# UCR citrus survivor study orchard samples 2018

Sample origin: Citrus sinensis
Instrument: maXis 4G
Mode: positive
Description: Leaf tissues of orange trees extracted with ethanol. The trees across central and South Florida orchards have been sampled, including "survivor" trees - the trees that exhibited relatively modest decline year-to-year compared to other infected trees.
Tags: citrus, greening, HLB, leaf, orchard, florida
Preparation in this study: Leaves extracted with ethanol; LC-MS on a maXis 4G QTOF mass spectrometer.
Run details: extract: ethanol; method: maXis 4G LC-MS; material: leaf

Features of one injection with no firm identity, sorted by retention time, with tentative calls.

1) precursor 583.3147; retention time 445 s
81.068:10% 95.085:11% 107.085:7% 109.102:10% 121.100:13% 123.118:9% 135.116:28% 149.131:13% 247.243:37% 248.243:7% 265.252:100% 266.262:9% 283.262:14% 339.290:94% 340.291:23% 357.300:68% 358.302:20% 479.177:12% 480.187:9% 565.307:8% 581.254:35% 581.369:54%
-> Ion formula probably C27H51O11S+. This scan alone may not settle the call.

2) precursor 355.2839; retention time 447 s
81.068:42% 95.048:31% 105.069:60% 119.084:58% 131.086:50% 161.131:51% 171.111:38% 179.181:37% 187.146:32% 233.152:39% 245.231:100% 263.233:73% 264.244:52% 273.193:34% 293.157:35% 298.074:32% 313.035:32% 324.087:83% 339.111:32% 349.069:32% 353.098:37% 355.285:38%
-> Ion formula probably C21H39O4+. Some main peaks are unassigned, so the spectrum may be mixed.

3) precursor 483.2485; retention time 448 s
81.070:5%[C6H9+] 91.052:3% 93.069:3%[C7H9+] 95.086:3% 107.085:2%[C8H11+] 117.070:2%[C9H9+] 123.114:2% 133.087:2% 148.997:29%[C2H7NaO4P+] 162.095:2% 167.001:2% 189.056:2% 239.125:2%[C11H20NaO4+] 243.102:3% 245.114:2% 251.066:4% 252.075:4% 259.095:5%[C15H15O4+] 335.256:10%[C21H35O3+] 357.236:2% 359.259:4% 483.248:100%[C23H41NaO7P+ (precursor)]
-> [M+Na]+ of C23H41O7P; a weak lead is CCC=CCC=CCC=CCCCCCCCC(=O)OCC(O)COP(=O)(O)OCC or something close to it. Class: Glycerophospholipids. This scan alone may not settle the call. (p = 0.51).
Structure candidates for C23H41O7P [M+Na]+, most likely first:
- 0.35 CCC=CCC=CCC=CCCCCCCCC(=O)OCC(O)COP(=O)(O)OCC
- 0.65 none of these

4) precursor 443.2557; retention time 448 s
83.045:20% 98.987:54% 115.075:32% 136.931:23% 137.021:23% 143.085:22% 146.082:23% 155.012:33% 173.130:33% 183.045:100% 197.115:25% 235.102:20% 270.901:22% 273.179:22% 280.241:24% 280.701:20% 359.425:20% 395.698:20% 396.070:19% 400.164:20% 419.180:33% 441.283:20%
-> Low-mass fragments fit 143.085 C11H11+, 115.075 C6H11O2+. No formula scored well. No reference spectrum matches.

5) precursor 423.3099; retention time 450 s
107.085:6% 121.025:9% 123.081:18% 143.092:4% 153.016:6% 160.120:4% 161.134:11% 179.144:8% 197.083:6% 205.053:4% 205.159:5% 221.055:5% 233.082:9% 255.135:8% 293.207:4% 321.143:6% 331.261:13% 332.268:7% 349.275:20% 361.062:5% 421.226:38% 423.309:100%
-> Ion formula probably C25H43O5+.

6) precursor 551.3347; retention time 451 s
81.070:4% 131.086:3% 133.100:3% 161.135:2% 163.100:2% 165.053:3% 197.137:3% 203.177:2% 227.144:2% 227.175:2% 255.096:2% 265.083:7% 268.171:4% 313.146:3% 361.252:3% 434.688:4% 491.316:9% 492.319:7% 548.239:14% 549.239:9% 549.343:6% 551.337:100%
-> Low-mass fragments fit 133.100 C10H13+, 81.070 C6H9+. No formula scored well. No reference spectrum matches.

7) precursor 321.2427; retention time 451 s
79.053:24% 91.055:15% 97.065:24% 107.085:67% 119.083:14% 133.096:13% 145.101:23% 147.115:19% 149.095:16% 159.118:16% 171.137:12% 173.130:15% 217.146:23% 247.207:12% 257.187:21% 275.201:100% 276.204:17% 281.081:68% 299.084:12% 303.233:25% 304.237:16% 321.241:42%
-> Ion formula probably C20H33O3+.

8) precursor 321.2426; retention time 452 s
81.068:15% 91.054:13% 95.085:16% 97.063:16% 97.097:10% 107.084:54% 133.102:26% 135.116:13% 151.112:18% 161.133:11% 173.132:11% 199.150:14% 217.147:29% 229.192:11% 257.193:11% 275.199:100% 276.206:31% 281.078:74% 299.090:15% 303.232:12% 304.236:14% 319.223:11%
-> Ion formula probably C20H33O3+.

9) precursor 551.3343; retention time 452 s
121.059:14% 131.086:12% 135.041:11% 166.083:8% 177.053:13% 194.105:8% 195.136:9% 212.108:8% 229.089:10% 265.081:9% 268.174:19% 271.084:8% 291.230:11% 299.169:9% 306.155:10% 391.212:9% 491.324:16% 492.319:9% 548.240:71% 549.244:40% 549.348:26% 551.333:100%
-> Ion formula probably C32H48NaO6+. This scan alone may not settle the call. Some main peaks are unassigned, so the spectrum may be mixed.

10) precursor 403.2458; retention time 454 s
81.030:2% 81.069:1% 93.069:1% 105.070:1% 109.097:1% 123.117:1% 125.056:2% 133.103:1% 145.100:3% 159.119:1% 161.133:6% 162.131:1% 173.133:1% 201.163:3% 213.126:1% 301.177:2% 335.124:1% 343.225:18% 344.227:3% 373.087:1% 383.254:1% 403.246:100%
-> Precursor loses C2H4O2 to 343.225. Low-mass fragments fit 161.133 C12H17+, 145.100 C11H13+, 81.069 C6H9+. No formula scored well. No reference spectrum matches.

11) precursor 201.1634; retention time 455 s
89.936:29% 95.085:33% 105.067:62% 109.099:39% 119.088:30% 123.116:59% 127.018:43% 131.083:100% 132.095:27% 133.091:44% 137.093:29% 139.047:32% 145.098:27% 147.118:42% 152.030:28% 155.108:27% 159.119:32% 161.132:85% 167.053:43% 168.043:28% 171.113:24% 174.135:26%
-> Precursor loses C6H6 to 123.116. Low-mass fragments fit 161.132 C12H17+, 123.116 C9H15+, 95.085 C7H11+. No formula scored well. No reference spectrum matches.

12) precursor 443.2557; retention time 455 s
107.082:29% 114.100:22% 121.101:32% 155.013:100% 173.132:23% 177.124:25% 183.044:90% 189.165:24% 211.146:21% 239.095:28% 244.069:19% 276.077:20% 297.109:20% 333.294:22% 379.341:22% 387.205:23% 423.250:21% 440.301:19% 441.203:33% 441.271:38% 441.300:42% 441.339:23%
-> Low-mass fragments fit 173.132 C13H17+, 121.101 C9H13+, 107.082 C3H11N2O2+. No formula scored well. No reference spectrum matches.

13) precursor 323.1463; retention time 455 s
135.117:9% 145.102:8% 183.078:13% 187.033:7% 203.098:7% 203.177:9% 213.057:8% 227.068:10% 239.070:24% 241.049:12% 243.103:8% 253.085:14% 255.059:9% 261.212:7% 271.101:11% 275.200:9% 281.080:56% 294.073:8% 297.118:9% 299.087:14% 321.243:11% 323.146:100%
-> Low-mass fragments fit 135.117 C10H15+. No formula scored well. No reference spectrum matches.

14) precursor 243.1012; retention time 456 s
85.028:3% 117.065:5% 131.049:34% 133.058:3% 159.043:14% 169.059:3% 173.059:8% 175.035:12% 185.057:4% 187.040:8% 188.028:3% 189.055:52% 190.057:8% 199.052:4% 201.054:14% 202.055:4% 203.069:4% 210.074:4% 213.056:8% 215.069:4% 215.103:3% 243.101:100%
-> The ion is C15H15O3+. This scan alone may not settle the call.

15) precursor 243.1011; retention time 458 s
131.049:50%[C9H7O+] 132.055:6% 138.002:5% 142.049:4% 156.087:6% 159.040:14% 161.065:5% 171.046:5% 173.066:11% 175.037:9% 177.052:12% 187.039:10%[C11H7O3+ loss of C4H8] 189.013:6% 189.054:85%[C11H9O3+ loss of C4H6] 190.056:14% 200.049:5% 201.057:21% 203.074:4% 210.070:11% 213.056:10% 228.079:5% 243.100:100%[C15H15O3+ (precursor)]
-> The ion is C15H15O3+. This scan alone may not settle the call. (p = 0.98).
Structure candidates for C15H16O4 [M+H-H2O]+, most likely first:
- 0.19 Auraptenol, C=C(C)C(O)Cc1c(OC)ccc2ccc(=O)oc12
- 0.06 Micromarin F, COc1ccc2ccc(=O)oc2c1CC=C(C)CO
- 0.75 none of these

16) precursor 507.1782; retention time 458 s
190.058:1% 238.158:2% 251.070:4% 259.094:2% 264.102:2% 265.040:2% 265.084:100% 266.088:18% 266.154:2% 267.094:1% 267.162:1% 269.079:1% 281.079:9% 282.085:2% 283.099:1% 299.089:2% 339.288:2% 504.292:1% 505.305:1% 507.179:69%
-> Ion formula probably C30H28NaO6+.

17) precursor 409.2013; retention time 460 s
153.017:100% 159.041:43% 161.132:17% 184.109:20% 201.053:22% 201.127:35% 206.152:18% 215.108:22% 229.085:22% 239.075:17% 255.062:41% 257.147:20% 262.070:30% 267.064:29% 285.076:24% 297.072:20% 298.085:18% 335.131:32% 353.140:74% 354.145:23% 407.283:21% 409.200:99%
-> Ion formula probably C25H29O5+. This scan alone may not settle the call.

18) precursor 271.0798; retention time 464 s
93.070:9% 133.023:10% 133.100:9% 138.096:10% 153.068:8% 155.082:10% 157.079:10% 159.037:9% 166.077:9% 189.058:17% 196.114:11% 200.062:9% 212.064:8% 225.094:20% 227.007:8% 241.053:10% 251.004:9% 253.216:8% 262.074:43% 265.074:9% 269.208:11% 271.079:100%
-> Low-mass fragments fit 93.070 C7H9+. No formula scored well. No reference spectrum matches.

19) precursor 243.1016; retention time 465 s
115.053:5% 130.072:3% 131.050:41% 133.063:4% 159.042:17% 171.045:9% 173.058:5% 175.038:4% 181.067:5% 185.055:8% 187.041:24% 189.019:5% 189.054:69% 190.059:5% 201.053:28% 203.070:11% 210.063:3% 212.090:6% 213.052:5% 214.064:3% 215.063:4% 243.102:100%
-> The ion is C15H15O3+. This scan alone may not settle the call.

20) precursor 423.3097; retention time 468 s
95.085:4%[C7H11+] 105.068:3% 109.100:3% 113.097:4% 123.076:3% 131.088:4% 145.101:3% 159.120:6% 161.132:100%[C12H17+] 189.050:4% 201.165:17% 219.171:9% 243.068:5% 257.157:8% 318.091:3% 343.054:4% 347.078:4% 351.063:3% 381.125:4% 386.120:3% 405.305:4% 421.228:6%
-> Ion formula probably C25H43O5+. (p = 0.59).
Structure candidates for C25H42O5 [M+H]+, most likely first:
- 0.19 7-Methyl-cholic acid, CC(CCC(=O)O)C1CCC2C3C(CC(O)C12C)C1(C)CCC(O)CC1CC3(C)O
- 0.03 CC(CC(C)C1CCC2C3C(O)C(O)C4CC(O)CCC4(C)C3CCC12C)C(=O)O
- 0.78 none of these

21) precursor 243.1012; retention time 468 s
127.058:6% 128.060:8% 131.048:31%[C9H7O+] 133.005:4% 133.054:5% 159.045:25% 159.084:5% 163.031:4% 171.042:6% 175.041:16% 177.051:7% 187.037:14% 188.042:9% 188.066:6% 189.054:80%[C11H9O3+ loss of C4H6] 190.058:6% 192.062:6% 201.056:22% 202.056:4% 218.076:6% 227.068:5% 243.101:100%[C15H15O3+ (precursor)]
-> The ion is C15H15O3+. Class: Coumarins and derivatives. This scan alone may not settle the call. (p = 0.98).
Structure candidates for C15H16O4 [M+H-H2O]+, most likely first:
- 0.07 Auraptenol, C=C(C)C(O)Cc1c(OC)ccc2ccc(=O)oc12
- 0.04 Micromarin F, COc1ccc2ccc(=O)oc2c1CC=C(C)CO
- 0.89 none of these

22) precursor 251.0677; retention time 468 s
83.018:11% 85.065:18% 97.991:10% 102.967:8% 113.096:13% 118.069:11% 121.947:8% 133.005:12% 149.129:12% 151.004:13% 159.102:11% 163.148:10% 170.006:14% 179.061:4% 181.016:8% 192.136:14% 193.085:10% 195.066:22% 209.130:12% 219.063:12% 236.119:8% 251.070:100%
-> Low-mass fragments fit 113.096 C7H13O+, 85.065 C5H9O+. No formula scored well. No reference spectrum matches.
